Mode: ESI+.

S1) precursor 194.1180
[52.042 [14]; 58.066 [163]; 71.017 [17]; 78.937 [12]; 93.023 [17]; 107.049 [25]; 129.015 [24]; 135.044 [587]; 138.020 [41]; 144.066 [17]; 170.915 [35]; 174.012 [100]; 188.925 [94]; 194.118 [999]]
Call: C11H16NO2+; most likely C11H16NO2 as [M]+. No structure assigned. Retention 1.2 min.
Possible structures for C11H16NO2 [M]+ (probability): 0.48 (4-carboxyphenyl)methyl-trimethylazanium, C[N+](C)(C)Cc1ccc(C(=O)O)cc1 | 0.03 (3-carboxyphenyl)methyl-trimethylazanium, C[N+](C)(C)Cc1cccc(C(=O)O)c1 | 0.49 something else
Peak formulas, by exact mass: 194.118: C11H16NO2+ (precursor) | 135.044: C8H7O2+ (loss of C3H9N) | 107.049: C7H7O+ (loss of C4H9NO) | 58.066: C3H8N+

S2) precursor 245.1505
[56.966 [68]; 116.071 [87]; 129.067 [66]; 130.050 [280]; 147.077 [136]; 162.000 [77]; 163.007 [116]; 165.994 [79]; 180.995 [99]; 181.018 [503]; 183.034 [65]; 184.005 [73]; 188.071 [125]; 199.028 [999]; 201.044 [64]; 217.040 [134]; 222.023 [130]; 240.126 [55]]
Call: The ion is C11H21N2O4+. This scan alone may not settle the call. Much of the strong signal is not assigned to this ion. Retention 1.9 min.

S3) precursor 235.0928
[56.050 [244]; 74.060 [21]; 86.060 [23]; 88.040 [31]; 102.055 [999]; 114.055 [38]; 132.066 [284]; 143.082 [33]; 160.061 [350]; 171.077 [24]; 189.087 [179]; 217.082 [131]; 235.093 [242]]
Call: [M+H]+ of C8H14N2O6, probably Ethylenediaminetriacetic acid, O=C(O)CNCCN(CC(=O)O)CC(=O)O. Likely class: Carboxylic acids and derivatives. Retention 0.9 min.
Possible structures for C8H14N2O6 [M+H]+ (probability): 0.71 Ethylenediaminetriacetic acid, O=C(O)CNCCN(CC(=O)O)CC(=O)O | 0.29 something else
Peak formulas, by exact mass: 235.093: C8H15N2O6+ (precursor) | 217.082: C8H13N2O5+ (loss of H2O) | 189.087: C7H13N2O4+ (loss of CH2O2) | 160.061: C6H10NO4+ from *CCN(CC(=O)O)CC(=O)O | 132.066: C5H10NO3+ | 102.055: C4H8NO2+ from *CCNCC(=O)O | 56.050: C3H6N+

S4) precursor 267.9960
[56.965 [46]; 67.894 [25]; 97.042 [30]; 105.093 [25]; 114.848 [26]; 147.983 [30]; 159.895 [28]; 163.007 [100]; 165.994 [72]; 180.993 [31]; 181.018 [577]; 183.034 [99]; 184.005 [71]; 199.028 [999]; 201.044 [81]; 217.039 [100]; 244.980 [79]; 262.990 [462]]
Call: Likely metal adduct ion. Retention 1.9 min.

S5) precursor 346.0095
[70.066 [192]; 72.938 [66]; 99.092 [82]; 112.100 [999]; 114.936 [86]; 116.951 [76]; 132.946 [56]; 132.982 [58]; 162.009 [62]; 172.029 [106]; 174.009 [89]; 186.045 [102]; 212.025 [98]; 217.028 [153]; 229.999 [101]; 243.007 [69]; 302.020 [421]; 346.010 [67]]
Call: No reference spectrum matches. No formula scored well. Neutral losses: CO2 to 302.020. Low-mass fragments fit 99.092 C5H11N2+, 70.066 C4H8N+. Retention 0.7 min.

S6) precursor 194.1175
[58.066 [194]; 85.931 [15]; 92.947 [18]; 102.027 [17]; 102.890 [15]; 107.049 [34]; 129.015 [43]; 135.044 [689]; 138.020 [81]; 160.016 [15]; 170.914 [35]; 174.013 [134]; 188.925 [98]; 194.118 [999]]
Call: C11H16NO2+; most likely C11H16NO2 as [M]+. No structure assigned. Retention 0.7 min.
Possible structures for C11H16NO2 [M]+ (probability): 0.48 (4-carboxyphenyl)methyl-trimethylazanium, C[N+](C)(C)Cc1ccc(C(=O)O)cc1 | 0.03 (3-carboxyphenyl)methyl-trimethylazanium, C[N+](C)(C)Cc1cccc(C(=O)O)c1 | 0.49 something else
Peak formulas, by exact mass: 194.118: C11H16NO2+ (precursor) | 135.044: C8H7O2+ (loss of C3H9N) | 107.049: C7H7O+ (loss of C4H9NO) | 58.066: C3H8N+

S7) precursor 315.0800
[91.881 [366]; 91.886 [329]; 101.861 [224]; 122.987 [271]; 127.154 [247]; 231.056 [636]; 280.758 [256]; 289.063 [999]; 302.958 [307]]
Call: Ion formula probably C10H16N2NaO8+. This scan alone may not settle the call. Much of the strong signal is not assigned to this ion. Retention 0.6 min.

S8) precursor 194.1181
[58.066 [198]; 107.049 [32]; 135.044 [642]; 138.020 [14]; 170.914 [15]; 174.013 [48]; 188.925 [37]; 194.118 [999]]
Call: C11H16NO2+; most likely C11H16NO2 as [M]+. No structure assigned. Retention 1.7 min.
Possible structures for C11H16NO2 [M]+ (probability): 0.48 (4-carboxyphenyl)methyl-trimethylazanium, C[N+](C)(C)Cc1ccc(C(=O)O)cc1 | 0.03 (3-carboxyphenyl)methyl-trimethylazanium, C[N+](C)(C)Cc1cccc(C(=O)O)c1 | 0.49 something else
Peak formulas, by exact mass: 194.118: C11H16NO2+ (precursor) | 135.044: C8H7O2+ (loss of C3H9N) | 107.049: C7H7O+ (loss of C4H9NO) | 58.066: C3H8N+

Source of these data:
Species: Homo sapiens
Mass spectrometer: Q Exactive
Study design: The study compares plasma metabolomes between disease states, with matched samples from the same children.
Extract: methanol-water 4:1
Method: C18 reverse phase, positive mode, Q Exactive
Clinical group: other illness (unspecified)
Material: blood plasma
Study: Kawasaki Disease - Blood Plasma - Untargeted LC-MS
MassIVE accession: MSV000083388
